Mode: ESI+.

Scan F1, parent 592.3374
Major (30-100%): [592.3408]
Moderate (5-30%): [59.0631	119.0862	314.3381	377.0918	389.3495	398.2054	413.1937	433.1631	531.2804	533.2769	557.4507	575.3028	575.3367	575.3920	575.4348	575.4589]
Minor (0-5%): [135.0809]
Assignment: Fragments with one fitting formula: 135.0809 C9H11O+, 119.0862 C9H11+. RT = 3.1 min

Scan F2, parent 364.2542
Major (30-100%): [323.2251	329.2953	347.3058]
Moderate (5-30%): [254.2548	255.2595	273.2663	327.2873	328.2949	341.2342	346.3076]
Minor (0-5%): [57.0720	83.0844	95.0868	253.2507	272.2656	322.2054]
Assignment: Tentative composition C22H35O4+. The selected precursor is its M+1 isotope peak. RT = 3.3 min

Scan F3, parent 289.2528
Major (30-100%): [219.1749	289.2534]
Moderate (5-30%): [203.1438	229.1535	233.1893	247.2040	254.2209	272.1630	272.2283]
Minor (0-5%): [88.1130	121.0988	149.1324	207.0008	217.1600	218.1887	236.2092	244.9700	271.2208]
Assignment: C20H33O+; most likely C20H32O as [M+H]+. No structure assigned. RT = 4.1 min.
Peak formulas, by exact mass: 203.1438 C14H19O+ (C6H14 lost); 219.1749 C15H23O+ (C5H10 lost); 233.1893 C16H25O+ (C4H8 lost); 247.2040 C17H27O+ (C3H6 lost); 289.2534 C20H33O+ precursor

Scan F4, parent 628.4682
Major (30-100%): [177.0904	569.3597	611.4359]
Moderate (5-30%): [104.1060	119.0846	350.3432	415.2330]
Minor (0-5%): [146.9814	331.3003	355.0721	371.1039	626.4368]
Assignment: Precursor loses NH3 to 611.4359. Fragments with one fitting formula: 104.1060 C5H14NO+. RT = 4.3 min

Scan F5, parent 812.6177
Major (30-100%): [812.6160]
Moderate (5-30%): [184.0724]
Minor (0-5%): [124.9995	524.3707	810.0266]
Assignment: C46H87NO8P+; most likely C46H86NO8P as [M+H]+. No structure assigned. Likely class: Glycerophospholipids. RT = 7.1 min.
Peak formulas, by exact mass: 124.9995 C2H6O4P+; 184.0724 C5H15NO4P+; 524.3707 C26H55NO7P+; 812.6160 C46H87NO8P+ precursor

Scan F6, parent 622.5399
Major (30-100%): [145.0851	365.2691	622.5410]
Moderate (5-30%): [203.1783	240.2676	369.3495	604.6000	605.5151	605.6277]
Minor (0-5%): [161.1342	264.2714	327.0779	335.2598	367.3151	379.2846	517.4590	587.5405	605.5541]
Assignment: Formula candidates: C38H72NO5+, score 0.77. If right, neutral C38H68O5, [M+NH4]+. Under C38H72NO5+: fragments: 605.5151 C38H69O5+, 365.2691 C22H37O4+, 240.2676 C16H34N+, 203.1783 C15H23+, 145.0851 C7H13O3+. RT = 8.4 min

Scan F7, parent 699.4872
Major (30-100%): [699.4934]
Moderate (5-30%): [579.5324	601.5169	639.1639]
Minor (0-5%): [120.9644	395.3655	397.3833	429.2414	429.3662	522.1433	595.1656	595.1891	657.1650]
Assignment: C37H73NaO8P+; most likely C37H73O8P as [M+Na]+. No structure assigned. Likely class: Glycerophospholipids. RT = 9.5 min.
Peak formulas, by exact mass: 579.5324 C35H72NaO4+ (C2HO4P lost); 601.5169 C37H70NaO4+ (H3PO4 lost); 699.4934 C37H73NaO8P+ precursor

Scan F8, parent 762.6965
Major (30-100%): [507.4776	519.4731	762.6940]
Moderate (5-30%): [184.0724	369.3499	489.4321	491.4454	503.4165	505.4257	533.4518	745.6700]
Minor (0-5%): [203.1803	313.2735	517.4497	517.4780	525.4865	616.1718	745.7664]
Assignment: Tentative composition C48H92NO5+. RT = 10.0 min.
Peak formulas, by exact mass: 369.3499 C27H45+; 489.4321 C32H57O3+; 491.4454 C32H59O3+; 505.4257 C32H57O4+; 507.4776 C33H63O3+; 519.4731 C34H63O3+; 525.4865 C33H65O4+; 533.4518 C34H61O4+; 745.6700 C48H89O5+ (NH3 lost); 762.6940 C48H92NO5+ precursor

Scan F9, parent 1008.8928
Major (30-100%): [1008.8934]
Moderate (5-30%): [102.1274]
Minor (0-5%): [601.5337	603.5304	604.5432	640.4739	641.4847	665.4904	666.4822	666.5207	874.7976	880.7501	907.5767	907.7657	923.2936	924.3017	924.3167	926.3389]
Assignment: Tentative composition C65H118NO6+. This scan alone may not settle the call. RT = 10.5 min.
Peak formulas, by exact mass: 601.5337 C36H73O6+; 603.5304 C39H71O4+; 604.5432 C42H70NO+; 874.7976 C59H104NO3+ (C6H14O3 lost); 907.7657 C59H103O6+ (C6H15N lost); 1008.8934 C65H118NO6+ precursor

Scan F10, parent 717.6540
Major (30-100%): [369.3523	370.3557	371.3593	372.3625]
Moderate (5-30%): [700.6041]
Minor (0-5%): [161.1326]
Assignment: Formula candidates: C45H85N2O4+, score 0.20. RT = 10.5 min

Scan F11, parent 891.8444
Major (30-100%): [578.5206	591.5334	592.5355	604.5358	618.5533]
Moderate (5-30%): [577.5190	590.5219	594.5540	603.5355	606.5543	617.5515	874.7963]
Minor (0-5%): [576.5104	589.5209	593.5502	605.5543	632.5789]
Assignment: Tentative composition C57H111O6+. This ion alone may not settle the call. RT = 10.8 min

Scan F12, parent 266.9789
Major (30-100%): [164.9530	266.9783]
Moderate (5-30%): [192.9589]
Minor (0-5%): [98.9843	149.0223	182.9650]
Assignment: Reads as inorganic or metal-containing ion. RT = 12.0 min

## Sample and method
Organism or sample type: Mus musculus
Treatment: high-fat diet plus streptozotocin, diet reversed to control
Material: plasma
Strain: C57BL/6
Time: 24 weeks of age
Data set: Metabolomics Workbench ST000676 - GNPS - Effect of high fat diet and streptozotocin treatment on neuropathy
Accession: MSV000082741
